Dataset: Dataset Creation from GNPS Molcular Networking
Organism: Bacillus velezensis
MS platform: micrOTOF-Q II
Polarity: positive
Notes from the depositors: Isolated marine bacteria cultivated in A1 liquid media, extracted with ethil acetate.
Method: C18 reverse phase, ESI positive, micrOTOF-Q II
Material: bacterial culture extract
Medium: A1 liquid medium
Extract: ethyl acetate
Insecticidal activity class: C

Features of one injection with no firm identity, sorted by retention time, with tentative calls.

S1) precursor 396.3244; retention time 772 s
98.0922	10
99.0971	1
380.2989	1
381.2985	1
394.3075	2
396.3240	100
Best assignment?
Ion formula C27H42NO+; adduct and structure open.

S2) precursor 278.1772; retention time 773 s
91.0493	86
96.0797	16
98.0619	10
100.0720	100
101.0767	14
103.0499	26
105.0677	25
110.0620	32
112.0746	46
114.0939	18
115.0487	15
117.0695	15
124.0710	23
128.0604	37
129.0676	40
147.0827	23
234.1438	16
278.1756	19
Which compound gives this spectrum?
C16H24NO3+; most likely C16H23NO3 as [M+H]+. No structure assigned. Some main peaks are unassigned, so the spectrum may be mixed.

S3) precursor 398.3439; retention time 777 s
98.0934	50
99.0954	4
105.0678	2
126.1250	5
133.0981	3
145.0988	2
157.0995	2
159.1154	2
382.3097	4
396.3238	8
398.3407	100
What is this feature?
Ion formula C27H44NO+; adduct and structure open.

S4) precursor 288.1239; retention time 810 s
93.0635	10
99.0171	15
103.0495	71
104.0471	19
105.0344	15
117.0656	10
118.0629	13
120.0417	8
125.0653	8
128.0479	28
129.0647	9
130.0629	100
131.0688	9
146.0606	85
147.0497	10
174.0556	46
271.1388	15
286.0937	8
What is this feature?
Unknown.

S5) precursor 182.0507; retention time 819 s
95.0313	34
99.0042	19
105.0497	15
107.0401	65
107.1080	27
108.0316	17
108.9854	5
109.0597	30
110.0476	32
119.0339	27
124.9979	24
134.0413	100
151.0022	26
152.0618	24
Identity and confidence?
Best ion formula, uncertain: C6H8N5S+. Some main peaks are unassigned, so the spectrum may be mixed.

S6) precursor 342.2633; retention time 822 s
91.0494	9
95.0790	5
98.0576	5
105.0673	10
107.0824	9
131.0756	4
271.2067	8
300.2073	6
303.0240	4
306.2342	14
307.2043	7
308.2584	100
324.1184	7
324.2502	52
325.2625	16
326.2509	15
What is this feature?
Best ion formula, uncertain: C19H36NO4+.

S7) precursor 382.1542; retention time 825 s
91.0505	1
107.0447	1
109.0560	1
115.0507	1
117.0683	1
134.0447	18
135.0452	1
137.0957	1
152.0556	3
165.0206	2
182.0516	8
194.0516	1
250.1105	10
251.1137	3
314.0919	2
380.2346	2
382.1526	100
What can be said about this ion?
Likely CSc1nc(NCC=C(C)C)c2ncn(C3OC(CO)C(O)C3O)c2n1 (C16H23N5O4S, [M+H]+). Class: Purine nucleosides.
Assigned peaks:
  382.1526 precursor
  314.0919 C11H16N5O4S+
  250.1105 C11H16N5S+
  152.0556 C5H6N5O+
  137.0957 C9H13O+
  117.0683 C9H9+
  115.0507 C4H7N2O2+
  107.0447 C2H7N2O3+
  91.0505 C2H7N2O2+
Chance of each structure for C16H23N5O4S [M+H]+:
  CSc1nc(NCC=C(C)C)c2ncn(C3OC(CO)C(O)C3O)c2n1: 0.71
  other: 0.29

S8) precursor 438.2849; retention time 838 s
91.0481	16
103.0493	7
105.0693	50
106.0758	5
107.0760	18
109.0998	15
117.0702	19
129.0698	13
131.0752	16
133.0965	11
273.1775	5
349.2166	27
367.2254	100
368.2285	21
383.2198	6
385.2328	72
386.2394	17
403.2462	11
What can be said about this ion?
Best ion formula, uncertain: C24H40NO6+.
Assigned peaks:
  403.2462 C24H35O5+
  385.2328 C24H33O4+
  367.2254 C24H31O3+
  349.2166 C24H29O2+
  129.0698 C10H9+
  117.0702 C9H9+
  109.0998 C8H13+
  105.0693 C8H9+

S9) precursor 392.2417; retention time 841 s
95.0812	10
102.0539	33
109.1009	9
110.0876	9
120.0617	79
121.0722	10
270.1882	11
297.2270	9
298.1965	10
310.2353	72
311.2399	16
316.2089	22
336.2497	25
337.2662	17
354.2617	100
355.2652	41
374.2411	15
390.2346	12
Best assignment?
Best ion formula, uncertain: C20H35NNaO5+. This ion alone may not settle the call.

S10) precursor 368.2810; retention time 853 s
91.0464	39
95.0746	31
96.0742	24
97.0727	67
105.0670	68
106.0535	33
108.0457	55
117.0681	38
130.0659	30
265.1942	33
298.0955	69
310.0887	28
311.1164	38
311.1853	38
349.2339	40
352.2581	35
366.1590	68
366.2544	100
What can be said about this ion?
Ion formula C19H39NNaO4+; adduct and structure open. This ion alone may not settle the call.

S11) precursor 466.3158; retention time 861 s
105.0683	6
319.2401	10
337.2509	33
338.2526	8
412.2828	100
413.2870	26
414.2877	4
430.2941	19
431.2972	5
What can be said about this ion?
Tentatively glycocholic acid, CC(CCC(=O)NCC(=O)O)C1CCC2C3C(O)CC4CC(O)CCC4(C)C3CC(O)C12C (C26H43NO6, [M+H]+). Class: Steroids and steroid derivatives.
Assigned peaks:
  430.2941 C26H40NO4+
  412.2828 C26H38NO3+
  337.2509 C24H33O+
  319.2401 C24H31+
  105.0683 C8H9+
Chance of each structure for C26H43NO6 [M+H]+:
  glycocholic acid, CC(CCC(=O)NCC(=O)O)C1CCC2C3C(O)CC4CC(O)CCC4(C)C3CC(O)C12C: 0.58
  CC(CCC(=O)NCC(=O)O)C1CCC2C3(O)CCC4CC(O)CCC4(C)C3CC(O)C12C: 0.12
  other: 0.30

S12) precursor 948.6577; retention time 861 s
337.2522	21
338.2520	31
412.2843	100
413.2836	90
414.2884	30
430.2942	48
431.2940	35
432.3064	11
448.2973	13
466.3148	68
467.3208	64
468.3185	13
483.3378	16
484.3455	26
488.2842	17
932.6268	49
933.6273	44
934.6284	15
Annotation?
[2M+NH4]+ of C26H43NO6; probably glycocholic acid, CC(CCC(=O)NCC(=O)O)C1CCC2C3C(O)CC4CC(O)CCC4(C)C3CC(O)C12C or a near isomer. Class: Steroids and steroid derivatives. This ion alone may not settle the call.
Assigned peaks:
  338.2520 C16H36NO6+
  337.2522 C24H33O+

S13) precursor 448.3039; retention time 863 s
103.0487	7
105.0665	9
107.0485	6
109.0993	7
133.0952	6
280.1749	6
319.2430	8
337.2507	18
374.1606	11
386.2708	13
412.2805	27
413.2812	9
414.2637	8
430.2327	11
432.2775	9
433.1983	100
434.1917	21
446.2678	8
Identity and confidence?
Ion formula C26H42NO5+; adduct and structure open. A better scan would help confirm this.

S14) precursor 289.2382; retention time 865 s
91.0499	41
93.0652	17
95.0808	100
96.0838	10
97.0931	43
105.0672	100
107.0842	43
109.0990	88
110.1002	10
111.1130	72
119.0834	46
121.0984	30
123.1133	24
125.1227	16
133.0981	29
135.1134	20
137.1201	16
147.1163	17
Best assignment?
C16H33O4+; most likely C16H32O4 as [M+H]+. No structure assigned. Some main peaks are unassigned, so the spectrum may be mixed.

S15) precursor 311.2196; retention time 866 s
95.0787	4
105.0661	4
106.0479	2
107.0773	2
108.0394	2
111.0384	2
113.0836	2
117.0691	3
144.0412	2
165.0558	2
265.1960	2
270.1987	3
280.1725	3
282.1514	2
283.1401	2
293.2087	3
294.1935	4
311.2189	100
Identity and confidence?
Ion formula C16H32NaO4+; adduct and structure open. This ion alone may not settle the call.

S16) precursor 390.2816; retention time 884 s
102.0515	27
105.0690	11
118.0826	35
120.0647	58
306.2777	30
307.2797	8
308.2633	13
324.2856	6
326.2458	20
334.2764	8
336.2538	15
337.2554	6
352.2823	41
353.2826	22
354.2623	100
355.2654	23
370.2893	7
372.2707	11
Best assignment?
C20H40NO6+; most likely C20H39NO6 as [M+H]+. No structure assigned. A better scan would help confirm this.
Assigned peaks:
  372.2707 C20H38NO5+
  354.2623 C20H36NO4+
  336.2538 C20H34NO3+
  120.0647 C4H10NO3+
  105.0690 C8H9+
Chance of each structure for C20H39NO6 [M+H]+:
  CC(O)C(NC(=O)CCCCCCCC(O)CCCCCCCO)C(=O)O (in silico): 0.05
  CC(O)C(NC(=O)CCCCCCCCC(O)CCCCCCO)C(=O)O (in silico): 0.03
  CCCCCCC(O)C(O)CCCCCCCC(=O)NC(C(=O)O)C(C)O (in silico): 0.03
  other: 0.89

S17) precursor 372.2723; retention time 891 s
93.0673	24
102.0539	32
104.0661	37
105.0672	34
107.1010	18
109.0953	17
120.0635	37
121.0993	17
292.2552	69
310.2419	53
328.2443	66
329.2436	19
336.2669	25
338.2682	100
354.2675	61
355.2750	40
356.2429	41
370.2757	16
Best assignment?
Best ion formula, uncertain: C20H38NO5+. This ion alone may not settle the call. Some main peaks are unassigned, so the spectrum may be mixed.

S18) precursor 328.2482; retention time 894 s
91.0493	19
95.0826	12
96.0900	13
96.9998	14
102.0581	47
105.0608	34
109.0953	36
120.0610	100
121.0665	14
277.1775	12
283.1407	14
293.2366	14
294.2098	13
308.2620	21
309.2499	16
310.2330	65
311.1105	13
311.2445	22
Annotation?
Best ion formula, uncertain: C18H34NO4+. Some main peaks are unassigned, so the spectrum may be mixed.

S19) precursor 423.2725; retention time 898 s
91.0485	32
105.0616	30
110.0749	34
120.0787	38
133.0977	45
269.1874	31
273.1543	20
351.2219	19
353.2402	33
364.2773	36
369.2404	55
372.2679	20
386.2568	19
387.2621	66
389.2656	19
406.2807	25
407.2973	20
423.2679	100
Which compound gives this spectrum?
Ion formula C22H40NaO6+; adduct and structure open. This ion alone may not settle the call. Some main peaks are unassigned, so the spectrum may be mixed.

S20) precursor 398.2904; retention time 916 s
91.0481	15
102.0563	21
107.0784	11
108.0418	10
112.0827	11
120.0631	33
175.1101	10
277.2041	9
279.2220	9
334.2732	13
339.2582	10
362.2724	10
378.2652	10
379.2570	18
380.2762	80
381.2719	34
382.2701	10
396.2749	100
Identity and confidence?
Neutral losses: H2O to 380.2762, CH2O2 + H2O to 334.2732. By mass alone: 120.0631 C4H10NO3+, 102.0563 C4H8NO2+.

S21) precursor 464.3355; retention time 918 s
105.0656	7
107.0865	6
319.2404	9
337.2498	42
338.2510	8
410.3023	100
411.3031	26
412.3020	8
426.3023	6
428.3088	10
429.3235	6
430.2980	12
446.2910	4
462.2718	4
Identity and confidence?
C27H46NO5+; most likely C27H45NO5 as [M+H]+. No structure assigned. Class: Steroids and steroid derivatives.
Assigned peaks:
  430.2980 C26H40NO4+
  428.3088 C27H42NO3+
  412.3020 C23H42NO5+
  410.3023 C27H40NO2+
  337.2498 C24H33O+
  319.2404 C24H31+
  107.0865 C8H11+
Chance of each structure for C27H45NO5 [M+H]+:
  CC(=O)CNC(=O)CCC(C)C1CCC2C3C(O)CC4CC(O)CCC4(C)C3CC(O)C12C: 0.18
  other: 0.82

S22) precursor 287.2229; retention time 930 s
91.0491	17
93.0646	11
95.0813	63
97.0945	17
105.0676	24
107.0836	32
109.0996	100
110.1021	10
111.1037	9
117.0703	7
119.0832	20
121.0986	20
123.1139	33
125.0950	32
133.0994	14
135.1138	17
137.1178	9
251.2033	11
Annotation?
C16H31O4+; most likely C16H30O4 as [M+H]+. No structure assigned.
Assigned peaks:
  133.0994 C10H13+
  125.0950 C8H13O+
  119.0832 C9H11+
  117.0703 C9H9+
  109.0996 C8H13+
  107.0836 C8H11+
  105.0676 C8H9+

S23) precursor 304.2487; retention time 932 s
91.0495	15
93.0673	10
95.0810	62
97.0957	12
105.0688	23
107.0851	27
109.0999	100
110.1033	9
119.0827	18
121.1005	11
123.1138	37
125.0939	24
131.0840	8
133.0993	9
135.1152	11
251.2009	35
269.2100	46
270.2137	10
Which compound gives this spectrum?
C16H34NO4+; most likely C16H30O4 as [M+NH4]+. No structure assigned.
Assigned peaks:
  269.2100 C16H29O3+
  251.2009 C16H27O2+
  135.1152 C10H15+
  133.0993 C10H13+
  131.0840 C10H11+
  125.0939 C8H13O+
  121.1005 C9H13+
  109.0999 C8H13+
  107.0851 C8H11+
  105.0688 C8H9+

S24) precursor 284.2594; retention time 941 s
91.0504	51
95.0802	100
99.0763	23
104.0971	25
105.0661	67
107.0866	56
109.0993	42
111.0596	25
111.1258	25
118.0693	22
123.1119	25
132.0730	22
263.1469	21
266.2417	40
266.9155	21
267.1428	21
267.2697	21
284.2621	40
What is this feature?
Best ion formula, uncertain: C17H34NO2+. Some main peaks are unassigned, so the spectrum may be mixed.

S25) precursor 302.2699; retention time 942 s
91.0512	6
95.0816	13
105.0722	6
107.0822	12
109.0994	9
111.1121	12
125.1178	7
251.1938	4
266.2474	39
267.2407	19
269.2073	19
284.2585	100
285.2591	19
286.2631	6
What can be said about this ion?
C17H36NO3+; most likely C17H35NO3 as [M+H]+. No structure assigned.
Assigned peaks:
  284.2585 C17H34NO2+
  266.2474 C17H32NO+
  109.0994 C8H13+
